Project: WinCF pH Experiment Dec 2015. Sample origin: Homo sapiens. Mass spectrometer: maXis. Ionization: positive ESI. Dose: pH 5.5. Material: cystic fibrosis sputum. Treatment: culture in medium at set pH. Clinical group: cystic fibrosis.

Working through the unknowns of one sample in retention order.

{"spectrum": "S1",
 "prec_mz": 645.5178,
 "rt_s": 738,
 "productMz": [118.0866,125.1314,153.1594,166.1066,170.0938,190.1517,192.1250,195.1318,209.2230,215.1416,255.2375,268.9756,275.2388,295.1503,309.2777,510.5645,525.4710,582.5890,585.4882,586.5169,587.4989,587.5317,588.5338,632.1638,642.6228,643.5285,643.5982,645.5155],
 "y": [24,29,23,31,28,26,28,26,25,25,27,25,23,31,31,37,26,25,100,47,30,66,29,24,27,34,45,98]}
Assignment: By mass alone: 125.1314 C9H17+, 118.0866 C5H12NO2+. No confident formula. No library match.

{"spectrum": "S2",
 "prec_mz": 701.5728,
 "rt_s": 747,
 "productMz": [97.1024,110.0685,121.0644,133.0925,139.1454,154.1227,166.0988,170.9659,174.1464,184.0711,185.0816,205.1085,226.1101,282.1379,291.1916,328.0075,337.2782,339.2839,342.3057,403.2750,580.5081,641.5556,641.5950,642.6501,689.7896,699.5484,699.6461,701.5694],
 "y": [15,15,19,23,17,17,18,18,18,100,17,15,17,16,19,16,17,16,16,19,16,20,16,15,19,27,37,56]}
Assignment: Mass differences fit C2H4O2 to 641.5556. By mass alone: 154.1227 C9H16NO+. No confident formula. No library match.

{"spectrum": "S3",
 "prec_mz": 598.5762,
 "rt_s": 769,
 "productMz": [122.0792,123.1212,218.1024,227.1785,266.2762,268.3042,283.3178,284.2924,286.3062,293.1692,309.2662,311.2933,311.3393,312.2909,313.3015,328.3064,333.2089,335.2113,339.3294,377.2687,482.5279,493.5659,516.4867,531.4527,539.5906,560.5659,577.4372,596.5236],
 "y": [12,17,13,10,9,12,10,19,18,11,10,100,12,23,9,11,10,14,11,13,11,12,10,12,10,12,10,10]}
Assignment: Formula candidates: C37H76NO4+ (31% of fragment height). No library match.

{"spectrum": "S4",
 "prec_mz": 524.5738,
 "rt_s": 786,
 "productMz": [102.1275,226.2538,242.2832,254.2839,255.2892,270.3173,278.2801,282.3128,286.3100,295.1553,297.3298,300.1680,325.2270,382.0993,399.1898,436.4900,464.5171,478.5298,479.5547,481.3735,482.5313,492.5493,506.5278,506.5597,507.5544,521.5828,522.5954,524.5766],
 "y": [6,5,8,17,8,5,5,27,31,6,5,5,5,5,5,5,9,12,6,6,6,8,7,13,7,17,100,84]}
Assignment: Tentative composition C35H74NO+.

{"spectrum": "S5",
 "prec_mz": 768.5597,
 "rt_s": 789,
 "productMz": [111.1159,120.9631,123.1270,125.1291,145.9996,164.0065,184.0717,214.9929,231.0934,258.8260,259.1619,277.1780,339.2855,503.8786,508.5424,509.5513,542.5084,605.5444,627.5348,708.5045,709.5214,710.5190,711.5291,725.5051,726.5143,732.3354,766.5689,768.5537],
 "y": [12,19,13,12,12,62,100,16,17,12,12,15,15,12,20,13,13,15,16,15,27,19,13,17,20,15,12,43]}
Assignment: Mass differences fit C3H6 to 726.5143. By mass alone: 111.1159 C8H15+. No confident formula. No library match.

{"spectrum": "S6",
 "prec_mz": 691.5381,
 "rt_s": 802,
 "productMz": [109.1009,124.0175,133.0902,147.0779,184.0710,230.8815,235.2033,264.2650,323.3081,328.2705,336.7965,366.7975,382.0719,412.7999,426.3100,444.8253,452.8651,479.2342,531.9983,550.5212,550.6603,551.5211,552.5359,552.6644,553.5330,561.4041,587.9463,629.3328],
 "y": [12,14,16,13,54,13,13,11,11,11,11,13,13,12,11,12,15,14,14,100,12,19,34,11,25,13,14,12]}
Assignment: Mass differences fit C2H8NO4P to 550.5212. By mass alone: 109.1009 C8H13+. No confident formula. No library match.
